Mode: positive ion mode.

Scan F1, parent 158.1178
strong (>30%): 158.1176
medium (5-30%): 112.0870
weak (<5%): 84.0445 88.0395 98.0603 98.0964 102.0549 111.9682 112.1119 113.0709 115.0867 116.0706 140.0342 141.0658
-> Ion formula probably C8H16NO2+. Eluted at 0.6 min.

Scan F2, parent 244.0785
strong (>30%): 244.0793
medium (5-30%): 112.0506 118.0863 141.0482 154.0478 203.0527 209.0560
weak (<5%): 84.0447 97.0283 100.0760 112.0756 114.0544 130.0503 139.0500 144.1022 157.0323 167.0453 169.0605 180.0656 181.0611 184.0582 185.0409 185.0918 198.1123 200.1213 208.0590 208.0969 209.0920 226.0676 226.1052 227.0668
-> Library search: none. No formula scored well. Neutral losses: H2O to 226.0676. By mass alone: 169.0605 C7H9N2O3+, 144.1022 C7H14NO2+, 139.0500 C6H7N2O2+, 118.0863 C5H12NO2+. Eluted at 0.6 min.

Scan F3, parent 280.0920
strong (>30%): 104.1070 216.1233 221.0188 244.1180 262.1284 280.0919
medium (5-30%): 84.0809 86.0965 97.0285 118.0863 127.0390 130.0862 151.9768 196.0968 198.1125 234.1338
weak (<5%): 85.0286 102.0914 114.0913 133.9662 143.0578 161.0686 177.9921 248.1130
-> Glycero-3-phosphocholine, C[N+](C)(C)CCOP(=O)([O-])OCC(O)CO; C8H20NO6P, [M+Na]+. No standard was run. Eluted at 0.6 min.

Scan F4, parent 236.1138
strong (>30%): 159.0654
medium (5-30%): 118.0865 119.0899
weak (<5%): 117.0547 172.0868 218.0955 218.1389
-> [M+NH4]+ of C9H14O6; best candidate, uncertain: triacetin, CC(=O)OCC(COC(C)=O)OC(C)=O. (p = 0.53). Eluted at 0.6 min.
Chance of each structure for C9H14O6 [M+NH4]+: triacetin, CC(=O)OCC(COC(C)=O)OC(C)=O, p=0.53; [2-acetyloxy-2-(2-oxopropoxy)ethyl] acetate, CC(=O)COC(COC(C)=O)OC(C)=O, p=0.04; 1,1-diacetyloxypropan-2-yl acetate, CC(=O)OC(C)C(OC(C)=O)OC(C)=O, p=0.04; not listed, p=0.39
Fragment ions: 159.0654: C7H11O4+ (C2H7NO2 lost); 117.0547: C5H9O3+ (C4H9NO3 lost)

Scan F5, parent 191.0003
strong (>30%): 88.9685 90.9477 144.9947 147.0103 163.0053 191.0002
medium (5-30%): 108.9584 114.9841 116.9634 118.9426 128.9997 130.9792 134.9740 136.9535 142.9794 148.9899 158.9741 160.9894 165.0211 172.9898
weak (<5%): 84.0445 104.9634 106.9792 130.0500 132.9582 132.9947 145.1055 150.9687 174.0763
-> Likely iron adduct ion: FeC5H11O4+. (p = 0.97). Eluted at 0.6 min.

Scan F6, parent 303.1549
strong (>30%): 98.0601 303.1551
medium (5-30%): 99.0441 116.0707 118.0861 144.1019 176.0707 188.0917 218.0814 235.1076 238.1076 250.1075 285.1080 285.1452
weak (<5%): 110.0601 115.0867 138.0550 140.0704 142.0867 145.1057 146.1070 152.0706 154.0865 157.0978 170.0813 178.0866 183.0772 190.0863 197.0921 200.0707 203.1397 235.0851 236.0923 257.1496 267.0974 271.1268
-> [M+H]+ of C13H22N2O6; best candidate, uncertain: Mycosporine glutaminol, COC1=C(NC(CO)CCC(N)=O)CC(O)(CO)CC1=O. Likely class: Carboxylic acids and derivatives. (p = 0.61). Eluted at 0.6 min.
Chance of each structure for C13H22N2O6 [M+H]+: Mycosporine glutaminol, COC1=C(NC(CO)CCC(N)=O)CC(O)(CO)CC1=O, p=0.61; Mycosporine-ornithine, COC1=C(NCCCC(N)C(=O)O)CC(O)(CO)CC1=O, p=0.07; not listed, p=0.32
Fragment ions: 303.1551: C13H23N2O6+ precursor; 285.1452: C13H21N2O5+ (H2O lost); 257.1496: C12H21N2O4+ (CH2O2 lost); 250.1075: C13H16NO4+ (2 H2O + NH3 lost); 238.1076: C12H16NO4+ (CH7NO2 lost); 235.1076: C12H15N2O3+ (CH8O3 lost); 218.0814: C12H12NO3+ (CH11NO3 lost); 203.1397: C9H19N2O3+ (C4H4O3 lost); 197.0921: C9H13N2O3+ (C4H10O3 lost); 190.0863: C11H12NO2+ (C2H11NO4 lost); 188.0917: C8H14NO4+ (C5H9NO2 lost); 183.0772: C8H11N2O3+ (C5H12O3 lost); 178.0866: C10H12NO2+ (C3H11NO4 lost); 176.0707: C10H10NO2+ (C3H13NO4 lost); 170.0813: C8H12NO3+ (C5H11NO3 lost); 152.0706: C8H10NO2+ (C5H13NO4 lost); 144.1019: C7H14NO2+ (C6H9NO4 lost); 142.0867: C7H12NO2+ (C6H11NO4 lost); 140.0704: C7H10NO2+ (C6H13NO4 lost); 138.0550: C7H8NO2+ (C6H15NO4 lost); 118.0861: C5H12NO2+ (C8H11NO4 lost); 116.0707: C5H10NO2+ (C8H13NO4 lost); 115.0867: C5H11N2O+ (C8H12O5 lost); 99.0441: C5H7O2+; 98.0601: C5H8NO+

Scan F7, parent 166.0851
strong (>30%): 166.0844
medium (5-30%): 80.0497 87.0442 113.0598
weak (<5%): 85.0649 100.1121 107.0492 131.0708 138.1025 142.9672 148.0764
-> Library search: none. No formula scored well. By mass alone: 113.0598 C6H9O2+, 107.0492 C7H7O+, 100.1121 C6H14N+, 87.0442 C4H7O2+, 85.0649 C5H9O+, 80.0497 C5H6N+. Eluted at 0.6 min.

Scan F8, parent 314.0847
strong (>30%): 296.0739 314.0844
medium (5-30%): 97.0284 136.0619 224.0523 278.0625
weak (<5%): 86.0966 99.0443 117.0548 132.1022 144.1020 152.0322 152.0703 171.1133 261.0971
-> [M+Na]+ of C11H17NO8; a weak lead is N-Fructosyl pyroglutamate, O=C(O)C1CCC(=O)N1CC1(O)OC(CO)C(O)C1O or something close to it. (p = 0.52). Eluted at 0.6 min.
Chance of each structure for C11H17NO8 [M+Na]+: N-Fructosyl pyroglutamate, O=C(O)C1CCC(=O)N1CC1(O)OC(CO)C(O)C1O, p=0.17; O=C(O)C1CCC(=O)N1CC1(O)OCC(O)C(O)C1O, p=0.09; not listed, p=0.74
Fragment ions: 314.0844: C11H17NNaO8+ precursor; 296.0739: C11H15NNaO7+ (H2O lost); 224.0523: C8H11NNaO5+ (C3H6O3 lost); 144.1020: C7H14NO2+ (C4H3NaO6 lost); 97.0284: C5H5O2+; 86.0966: C5H12N+

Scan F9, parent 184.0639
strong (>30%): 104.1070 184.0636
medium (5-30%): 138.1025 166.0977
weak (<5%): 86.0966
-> Likely choline sulfate, C[N+](C)(C)CCOS(=O)(=O)[O-] (C5H13NO4S, [M+H]+). Another ion of the same compound would help confirm this. (p = 0.72). Eluted at 0.7 min.
Fragment ions: 184.0636: C5H14NO4S+ precursor; 104.1070: C5H14NO+ choline; 86.0966: C5H12N+ (H2O4S lost)

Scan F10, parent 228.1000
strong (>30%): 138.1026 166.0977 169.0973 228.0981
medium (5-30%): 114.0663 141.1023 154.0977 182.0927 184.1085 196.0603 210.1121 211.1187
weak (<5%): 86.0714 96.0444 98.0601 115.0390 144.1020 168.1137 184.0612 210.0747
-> C9H14N3O4+; most likely C9H13N3O4 as [M+H]+. No structure assigned. (p = 0.79). Eluted at 0.7 min.
Fragment ions: 228.0981: C9H14N3O4+ precursor; 184.1085: C8H14N3O2+ (CO2 lost); 184.0612: C8H10NO4+ (CH4N2 lost); 182.0927: C8H12N3O2+ (CH2O2 lost); 169.0973: C8H13N2O2+ (CHNO2 lost); 166.0977: C8H12N3O+ (CH2O3 lost); 154.0977: C7H12N3O+ (C2H2O3 lost); 141.1023: C7H13N2O+ (C2HNO3 lost); 138.1026: C7H12N3+ (C2H2O4 lost); 115.0390: C5H7O3+ (C4H7N3O lost); 114.0663: C4H8N3O+ (C5H6O3 lost); 98.0601: C5H8NO+ (C4H6N2O3 lost)

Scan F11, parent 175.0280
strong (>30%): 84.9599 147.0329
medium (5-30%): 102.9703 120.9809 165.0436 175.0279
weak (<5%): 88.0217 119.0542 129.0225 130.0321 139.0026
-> Likely calcium adduct ion: CaC5H11O4+. (p = 0.74). Eluted at 0.7 min.

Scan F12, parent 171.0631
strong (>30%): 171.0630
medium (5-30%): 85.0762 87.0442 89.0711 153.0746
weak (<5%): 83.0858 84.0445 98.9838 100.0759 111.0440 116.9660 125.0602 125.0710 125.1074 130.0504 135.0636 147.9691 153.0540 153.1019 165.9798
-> Ion formula probably C6H12NaO4+. The call may need more than this one scan. Eluted at 0.7 min.

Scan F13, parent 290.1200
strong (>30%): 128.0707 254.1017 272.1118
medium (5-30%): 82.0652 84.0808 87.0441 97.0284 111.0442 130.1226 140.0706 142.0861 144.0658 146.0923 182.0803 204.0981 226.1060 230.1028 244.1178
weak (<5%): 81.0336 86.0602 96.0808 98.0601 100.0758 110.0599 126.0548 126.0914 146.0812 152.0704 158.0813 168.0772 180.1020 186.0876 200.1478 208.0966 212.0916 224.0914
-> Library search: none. No formula scored well. By mass alone: 128.0707 C6H10NO2+, 111.0442 C6H7O2+, 97.0284 C5H5O2+, 87.0441 C4H7O2+, 84.0808 C5H10N+, 82.0652 C5H8N+. Eluted at 0.7 min.

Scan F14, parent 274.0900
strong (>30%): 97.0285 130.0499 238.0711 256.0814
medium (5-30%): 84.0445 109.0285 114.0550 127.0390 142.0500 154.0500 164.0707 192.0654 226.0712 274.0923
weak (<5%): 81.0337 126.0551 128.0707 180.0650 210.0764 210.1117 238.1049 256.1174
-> Ion formula probably C11H16NO7+. (p = 0.79). Eluted at 0.7 min.
Fragment ions: 274.0923: C11H16NO7+ precursor; 256.0814: C11H14NO6+ (H2O lost); 238.0711: C11H12NO5+ (2 H2O lost); 226.0712: C10H12NO5+ (CH4O2 lost); 210.0764: C10H12NO4+ (CH2O2 + H2O lost); 192.0654: C10H10NO3+ (CH6O4 lost); 164.0707: C9H10NO2+ (C2H6O5 lost); 154.0500: C7H8NO3+ (C4H8O4 lost); 142.0500: C6H8NO3+ (C5H8O4 lost); 130.0499: C5H8NO3+ (C6H8O4 lost); 127.0390: C6H7O3+ (C5H9NO4 lost); 114.0550: C5H8NO2+ (C6H8O5 lost); 109.0285: C6H5O2+ (C5H11NO5 lost); 97.0285: C5H5O2+ (C6H11NO5 lost); 84.0445: C4H6NO+ (C7H10O6 lost)

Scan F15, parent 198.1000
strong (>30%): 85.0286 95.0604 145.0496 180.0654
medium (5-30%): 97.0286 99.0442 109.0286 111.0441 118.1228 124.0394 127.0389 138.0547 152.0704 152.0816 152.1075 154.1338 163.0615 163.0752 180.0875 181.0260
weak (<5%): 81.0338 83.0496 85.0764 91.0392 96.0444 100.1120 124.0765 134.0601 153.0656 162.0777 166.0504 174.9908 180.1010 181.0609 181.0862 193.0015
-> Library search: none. No formula scored well. By mass alone: 152.1075 C9H14NO+, 152.0816 C7H10N3O+, 124.0394 C6H6NO2+, 118.1228 C6H16NO+, 95.0604 C5H7N2+. Eluted at 0.7 min.

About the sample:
Organism: Fusarium culmorum
Instrument: Q-Exactive
Preparation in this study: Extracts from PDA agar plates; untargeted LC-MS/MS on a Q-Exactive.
This injection: treatment: monoculture; medium: PDA agar
Data set: Fusarium - Serratia Interaction
Tags: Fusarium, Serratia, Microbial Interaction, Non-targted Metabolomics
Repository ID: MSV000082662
